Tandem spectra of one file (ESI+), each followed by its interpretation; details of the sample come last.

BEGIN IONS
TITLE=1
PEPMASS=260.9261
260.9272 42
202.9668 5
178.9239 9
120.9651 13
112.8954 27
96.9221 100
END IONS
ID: Likely inorganic or metal-containing ion. Confidence 0.80. tR 22 s.

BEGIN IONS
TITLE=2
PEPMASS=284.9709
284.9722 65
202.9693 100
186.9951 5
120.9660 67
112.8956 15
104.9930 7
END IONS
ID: Likely inorganic or metal-containing ion. Confidence 0.80. tR 22 s.

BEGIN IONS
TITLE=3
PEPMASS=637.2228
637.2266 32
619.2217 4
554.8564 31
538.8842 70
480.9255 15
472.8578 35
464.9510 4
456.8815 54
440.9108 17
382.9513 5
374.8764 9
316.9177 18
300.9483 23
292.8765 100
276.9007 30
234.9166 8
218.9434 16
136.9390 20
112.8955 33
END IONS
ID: Best ion formula, uncertain: C33H34N4NaO8+. Another ion of the same compound would help confirm this. Much of the strong signal is not assigned to this ion. tR 23 s.

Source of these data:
Species: Homo sapiens
Study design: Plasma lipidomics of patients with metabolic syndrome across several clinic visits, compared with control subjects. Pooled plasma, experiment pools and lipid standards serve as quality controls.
Run details: clinical group: control; material: plasma
Study: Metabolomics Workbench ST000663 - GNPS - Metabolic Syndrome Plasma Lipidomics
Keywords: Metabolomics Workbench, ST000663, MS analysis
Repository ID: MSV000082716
